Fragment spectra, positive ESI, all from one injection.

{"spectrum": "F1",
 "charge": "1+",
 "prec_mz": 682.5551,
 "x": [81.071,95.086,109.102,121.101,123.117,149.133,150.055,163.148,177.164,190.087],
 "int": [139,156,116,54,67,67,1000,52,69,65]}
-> Tentative formulas, best first: C47H72NO2+, score 0.76. If right, neutral C47H68O2, [M+NH4]+. Under C47H72NO2+: main product ions: 190.087 C11H12NO2+, 177.164 C13H21+, 163.148 C12H19+, 150.055 C8H8NO2+, 149.133 C11H17+, 123.117 C9H15+, 121.101 C9H13+, 109.102 C8H13+, 95.086 C7H11+, 81.071 C6H9+. Eluted at 1524 s.

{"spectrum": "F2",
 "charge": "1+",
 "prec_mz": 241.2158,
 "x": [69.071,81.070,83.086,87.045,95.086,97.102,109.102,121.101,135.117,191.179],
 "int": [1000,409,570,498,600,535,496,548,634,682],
 "annotation": ["C5H9+ (loss of C10H20O2)","C6H9+ (loss of C9H20O2)","C6H11+ (loss of C9H18O2)","C4H7O2+ (loss of C11H22)","C7H11+ (loss of C8H18O2)","C7H13+ (loss of C8H16O2)","C8H13+ (loss of C7H16O2)","C9H13+ (loss of C6H16O2)","","C14H23+ (loss of CH6O2)"]}
-> Ion C15H29O2+, likely [M+H]+ of C15H28O2; structure open. Eluted at 1525 s.

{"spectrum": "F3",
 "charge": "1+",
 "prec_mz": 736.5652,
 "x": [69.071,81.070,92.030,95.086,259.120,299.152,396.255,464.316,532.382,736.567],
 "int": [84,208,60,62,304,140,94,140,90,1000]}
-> Small ions: 95.086 C7H11+, 81.070 C6H9+, 69.071 C5H9+. Eluted at 1528 s.

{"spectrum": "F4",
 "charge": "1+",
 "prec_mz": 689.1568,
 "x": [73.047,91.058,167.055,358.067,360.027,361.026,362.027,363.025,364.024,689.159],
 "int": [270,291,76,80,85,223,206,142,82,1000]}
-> Unassigned. Eluted at 1546 s.

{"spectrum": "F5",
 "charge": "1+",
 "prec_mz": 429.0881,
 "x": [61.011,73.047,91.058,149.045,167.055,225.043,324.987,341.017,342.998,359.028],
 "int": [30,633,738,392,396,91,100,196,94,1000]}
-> Reads as siloxane background ion. Eluted at 1546 s.

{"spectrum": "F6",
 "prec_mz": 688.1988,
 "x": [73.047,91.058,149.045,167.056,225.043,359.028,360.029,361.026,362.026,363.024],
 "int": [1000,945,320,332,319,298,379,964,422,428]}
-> Small ions: 149.045 C5H9O5+. Eluted at 1548 s.

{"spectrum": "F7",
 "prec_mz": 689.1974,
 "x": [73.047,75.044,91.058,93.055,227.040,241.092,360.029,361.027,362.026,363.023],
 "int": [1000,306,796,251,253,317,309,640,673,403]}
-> Small ions: 93.055 C3H9O3+, 75.044 C3H7O2+. Eluted at 1548 s.

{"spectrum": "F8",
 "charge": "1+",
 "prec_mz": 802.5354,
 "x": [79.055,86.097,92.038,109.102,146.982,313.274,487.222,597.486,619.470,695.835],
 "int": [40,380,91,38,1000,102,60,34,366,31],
 "annotation": ["","C5H12N+","","","C2H5NaO4P+","C19H37O3+","C25H37NaO6P+","","",""]}
-> Likely the lipid PC 36:5 (C44H78NO8P, [M+Na]+). A better scan would help confirm this. Eluted at 1556 s.

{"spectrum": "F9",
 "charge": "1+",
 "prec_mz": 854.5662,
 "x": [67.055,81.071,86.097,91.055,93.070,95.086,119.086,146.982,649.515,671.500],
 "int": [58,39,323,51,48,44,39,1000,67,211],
 "annotation": ["C5H7+","","C5H12N+","C7H7+","C7H9+","C7H11+","","C2H5NaO4P+","","C36H73NaO7P+ (loss of C12H9NO)"]}
-> Ion C48H82NNaO8P+, likely [M+Na]+ of C48H82NO8P; structure open. Class: Glycerophospholipids. A better scan would help confirm this. Eluted at 1556 s.

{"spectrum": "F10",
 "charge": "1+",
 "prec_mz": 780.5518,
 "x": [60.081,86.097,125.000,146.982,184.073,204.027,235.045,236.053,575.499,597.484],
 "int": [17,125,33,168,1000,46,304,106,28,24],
 "annotation": ["","C5H12N+","","","C5H15NO4P+","C3H11NO7P+","","C4H15NO8P+","",""]}
-> A weak lead: PC 36:5, C44H78NO8P, [M+H]+. Another ion of the same compound would help confirm this. Eluted at 1558 s.

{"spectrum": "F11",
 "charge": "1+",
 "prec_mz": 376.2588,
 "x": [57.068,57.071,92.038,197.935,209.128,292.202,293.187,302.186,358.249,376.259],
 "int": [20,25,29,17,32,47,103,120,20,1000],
 "annotation": ["","C4H9+","C5H4N2+•","","C11H17N2O2+ (loss of C10H17NO)","C16H26N3O2+ (loss of C5H8O)","C16H25N2O3+ (loss of C5H9N)","C17H24N3O2+ (loss of C4H10O)","C21H32N3O2+ (loss of H2O)","precursor"]}
-> [M+H]+ of C21H33N3O3; a weak lead is CC(C)(C)C(=O)Nc1cc(NC(=O)C(C)(C)C)cc(NC(=O)C(C)(C)C)c1 or something close to it. Eluted at 1567 s.
Candidates for C21H33N3O3 [M+H]+, with the chance of each: 43% CC(C)(C)C(=O)Nc1cc(NC(=O)C(C)(C)C)cc(NC(=O)C(C)(C)C)c1; 57% not listed

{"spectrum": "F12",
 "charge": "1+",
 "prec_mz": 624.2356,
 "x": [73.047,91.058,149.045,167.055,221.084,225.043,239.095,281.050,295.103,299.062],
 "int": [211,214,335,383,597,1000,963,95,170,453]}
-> Reads as siloxane background ion. Eluted at 1569 s.

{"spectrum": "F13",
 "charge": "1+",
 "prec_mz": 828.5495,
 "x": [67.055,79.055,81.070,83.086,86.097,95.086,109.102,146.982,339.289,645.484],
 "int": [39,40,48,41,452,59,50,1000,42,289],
 "annotation": ["","","C6H9+","C6H11+","C5H12N+","C7H11+","C8H13+","C2H5NaO4P+","C19H40NaO3+","C34H71NaO7P+ (loss of C12H9NO)"]}
-> Ion C46H80NNaO8P+, likely [M+Na]+ of C46H80NO8P; structure open. Eluted at 1578 s.

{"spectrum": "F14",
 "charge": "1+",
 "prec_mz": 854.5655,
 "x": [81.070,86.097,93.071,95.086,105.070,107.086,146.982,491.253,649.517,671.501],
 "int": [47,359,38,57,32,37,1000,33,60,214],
 "annotation": ["C6H9+","C5H12N+","","C7H11+","","","C2H5NaO4P+","","","C36H73NaO7P+ (loss of C12H9NO)"]}
-> Ion C48H82NNaO8P+, likely [M+Na]+ of C48H82NO8P; structure open. Class: Glycerophospholipids. Eluted at 1600 s.

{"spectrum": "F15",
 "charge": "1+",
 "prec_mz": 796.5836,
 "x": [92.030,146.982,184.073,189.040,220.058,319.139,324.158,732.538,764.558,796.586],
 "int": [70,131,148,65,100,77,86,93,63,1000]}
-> Tentative composition C45H83NO8P+. Eluted at 1600 s.

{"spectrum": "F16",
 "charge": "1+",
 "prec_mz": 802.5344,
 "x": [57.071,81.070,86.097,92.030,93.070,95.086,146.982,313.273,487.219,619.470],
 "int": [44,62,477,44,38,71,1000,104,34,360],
 "annotation": ["C4H9+","C6H9+","C5H12N+","","","C7H11+","C2H5NaO4P+","","",""]}
-> Tentative composition C44H78NNaO8P+. Class: Glycerophospholipids. Eluted at 1600 s.

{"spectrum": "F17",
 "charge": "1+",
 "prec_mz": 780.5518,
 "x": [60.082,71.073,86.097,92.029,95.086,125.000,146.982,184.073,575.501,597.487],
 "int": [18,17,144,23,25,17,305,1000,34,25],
 "annotation": ["","","C5H12N+","","","","","C5H15NO4P+","",""]}
-> A weak lead: PC 36:5, C44H78NO8P, [M+H]+. Eluted at 1601 s.

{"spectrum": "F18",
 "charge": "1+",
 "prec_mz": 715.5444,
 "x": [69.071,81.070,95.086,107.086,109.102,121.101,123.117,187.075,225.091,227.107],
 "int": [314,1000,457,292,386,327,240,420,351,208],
 "annotation": ["C5H9+","C6H9+","C7H11+","C8H11+","C8H13+","C9H13+","C9H15+","C12H11O2+","C15H13O2+","C15H15O2+"]}
-> Tentative composition C51H71O2+. Eluted at 1614 s.

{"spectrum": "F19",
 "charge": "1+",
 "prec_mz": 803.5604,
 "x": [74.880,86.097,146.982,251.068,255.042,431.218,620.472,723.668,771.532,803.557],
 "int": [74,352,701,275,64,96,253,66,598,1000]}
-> Small ions: 86.097 C5H12N+. Often a marker: 86.097 (leucine or isoleucine immonium); isomers are possible. Eluted at 1617 s.

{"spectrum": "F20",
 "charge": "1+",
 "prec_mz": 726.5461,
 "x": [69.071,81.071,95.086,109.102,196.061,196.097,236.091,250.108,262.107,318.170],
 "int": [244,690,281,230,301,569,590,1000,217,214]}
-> Small ions: 109.102 C8H13+, 95.086 C7H11+, 81.071 C6H9+, 69.071 C5H9+. Eluted at 1617 s.

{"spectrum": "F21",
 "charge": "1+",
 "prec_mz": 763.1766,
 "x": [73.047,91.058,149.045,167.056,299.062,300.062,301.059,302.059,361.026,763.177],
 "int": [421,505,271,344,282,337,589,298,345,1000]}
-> Small ions: 149.045 C5H9O5+. Eluted at 1622 s.

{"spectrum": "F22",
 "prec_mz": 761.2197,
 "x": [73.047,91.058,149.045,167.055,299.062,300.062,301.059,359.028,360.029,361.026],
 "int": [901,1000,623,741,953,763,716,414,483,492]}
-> Small ions: 149.045 C5H9O5+. Eluted at 1625 s.

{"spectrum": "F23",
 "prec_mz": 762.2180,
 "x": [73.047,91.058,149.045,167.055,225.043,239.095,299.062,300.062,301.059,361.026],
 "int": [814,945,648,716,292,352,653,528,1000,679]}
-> Small ions: 149.045 C5H9O5+. Eluted at 1625 s.

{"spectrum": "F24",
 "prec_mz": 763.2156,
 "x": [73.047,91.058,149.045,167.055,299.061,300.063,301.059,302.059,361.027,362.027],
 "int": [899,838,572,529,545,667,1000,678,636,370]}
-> Small ions: 149.045 C5H9O5+. Eluted at 1625 s.

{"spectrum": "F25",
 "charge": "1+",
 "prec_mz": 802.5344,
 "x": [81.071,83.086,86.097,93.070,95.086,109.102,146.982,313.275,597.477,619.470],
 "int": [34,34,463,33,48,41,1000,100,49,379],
 "annotation": ["","","C5H12N+","","C7H11+","C8H13+","C2H5NaO4P+","C19H37O3+","",""]}
-> Likely the lipid PC 36:5 (C44H78NO8P, [M+Na]+). Eluted at 1631 s.

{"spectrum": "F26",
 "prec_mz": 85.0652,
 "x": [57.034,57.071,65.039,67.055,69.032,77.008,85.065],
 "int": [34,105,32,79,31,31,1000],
 "annotation": ["C3H5O+ (loss of C2H4)","C4H9+ (loss of CO)","","C5H7+ (loss of H2O)","","","precursor"]}
-> Ion C5H9O+, likely [M+H]+ of C5H8O; structure open. Eluted at 1632 s.
Candidates for C5H8O [M+H]+, with the chance of each: 32% 2-Pentenal, CCC=CC=O; 8% 2-methylbicyclo[1.1.0]butan-1-ol, CC1C2CC12O; 7% Ethyl vinyl ketone, C=CC(=O)CC; 6% pent-3-en-2-one, CC=CC(C)=O; 6% 3-Methyl-2-butenal, CC(C)=CC=O; 41% not listed

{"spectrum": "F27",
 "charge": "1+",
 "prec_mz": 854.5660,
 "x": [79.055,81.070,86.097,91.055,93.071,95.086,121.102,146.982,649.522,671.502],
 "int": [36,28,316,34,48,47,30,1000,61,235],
 "annotation": ["","","C5H12N+","","C7H9+","C7H11+","","C2H5NaO4P+","C43H69O4+",""]}
-> Ion C48H82NNaO8P+, likely [M+Na]+ of C48H82NO8P; structure open. Class: Glycerophospholipids. Eluted at 1632 s.

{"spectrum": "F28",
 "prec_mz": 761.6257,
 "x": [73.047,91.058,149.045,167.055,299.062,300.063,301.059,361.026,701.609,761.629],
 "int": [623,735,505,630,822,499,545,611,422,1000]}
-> Small ions: 149.045 C5H9O5+. Eluted at 1633 s.

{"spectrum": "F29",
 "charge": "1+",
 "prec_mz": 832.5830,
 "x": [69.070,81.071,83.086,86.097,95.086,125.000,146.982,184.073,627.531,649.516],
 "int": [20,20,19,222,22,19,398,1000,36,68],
 "annotation": ["","","","C5H12N+","","","C2H5NaO4P+","","",""]}
-> Tentative composition C46H84NNaO8P+. Class: Glycerophospholipids. Eluted at 1634 s.

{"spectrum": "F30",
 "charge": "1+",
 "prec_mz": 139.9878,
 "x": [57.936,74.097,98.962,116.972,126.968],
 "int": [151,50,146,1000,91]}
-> Reads as inorganic or metal-containing ion. Eluted at 1640 s.

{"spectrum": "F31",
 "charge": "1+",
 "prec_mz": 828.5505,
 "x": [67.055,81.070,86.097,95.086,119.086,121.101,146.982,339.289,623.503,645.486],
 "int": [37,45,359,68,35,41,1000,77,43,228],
 "annotation": ["","C6H9+","C5H12N+","C7H11+","","C9H13+","C2H5NaO4P+","C19H40NaO3+","",""]}
-> Ion C46H80NNaO8P+, likely [M+Na]+ of C46H80NO8P; structure open. Class: Glycerophospholipids. Eluted at 1643 s.

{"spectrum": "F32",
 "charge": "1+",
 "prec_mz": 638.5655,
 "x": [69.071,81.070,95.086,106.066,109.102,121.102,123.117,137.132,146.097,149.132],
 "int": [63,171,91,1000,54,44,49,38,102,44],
 "annotation": ["C5H9+","C6H9+","C7H11+","C7H8N+","C8H13+","C9H13+","C9H15+","","C10H12N+","C11H17+"]}
-> Tentative composition C46H72N+. Eluted at 1649 s.
Candidates for C46H71N [M+H]+, with the chance of each: 12% CC(C)=CCCC(C)=CCCC(C)=CCCC(C)=CCCC(C)=CCCC(C)=CCCC(C)=CCCC(C)=CCc1ccccc1N (in silico); 88% not listed

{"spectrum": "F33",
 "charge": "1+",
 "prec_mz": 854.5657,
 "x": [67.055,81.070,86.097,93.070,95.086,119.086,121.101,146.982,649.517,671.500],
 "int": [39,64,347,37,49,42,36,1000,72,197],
 "annotation": ["","C6H9+","C5H12N+","","C7H11+","C9H11+","","C2H5NaO4P+","","C36H73NaO7P+ (loss of C12H9NO)"]}
-> A weak lead: PC 40:7, C48H82NO8P, [M+Na]+. Eluted at 1668 s.

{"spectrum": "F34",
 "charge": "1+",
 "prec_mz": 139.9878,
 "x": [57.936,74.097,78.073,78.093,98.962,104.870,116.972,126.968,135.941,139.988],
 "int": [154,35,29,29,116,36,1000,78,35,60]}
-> Reads as inorganic or metal-containing ion. A better scan would help confirm this. Eluted at 1672 s.

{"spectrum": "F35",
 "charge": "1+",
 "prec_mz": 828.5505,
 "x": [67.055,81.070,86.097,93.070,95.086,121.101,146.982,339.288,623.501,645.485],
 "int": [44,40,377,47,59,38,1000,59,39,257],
 "annotation": ["C5H7+","","C5H12N+","C7H9+","C7H11+","","C2H5NaO4P+","C19H40NaO3+","","C34H71NaO7P+ (loss of C12H9NO)"]}
-> Ion C46H80NNaO8P+, likely [M+Na]+ of C46H80NO8P; structure open. Eluted at 1674 s.

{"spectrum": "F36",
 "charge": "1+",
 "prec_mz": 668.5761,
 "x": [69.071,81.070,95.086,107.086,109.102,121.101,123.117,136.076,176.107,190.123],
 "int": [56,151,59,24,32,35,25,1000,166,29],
 "annotation": ["C5H9+","C6H9+","C7H11+","","","","","C8H10NO+","C11H14NO+",""]}
-> Tentative composition C47H74NO+. Eluted at 1675 s.

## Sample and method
Sample origin: Caenorhabditis elegans
Mass spectrometer: Q Exactive HF
Method: MS2 acquisition: top5
Genotype: wild type (N2)
Material: spent medium (exo-metabolome)
Project: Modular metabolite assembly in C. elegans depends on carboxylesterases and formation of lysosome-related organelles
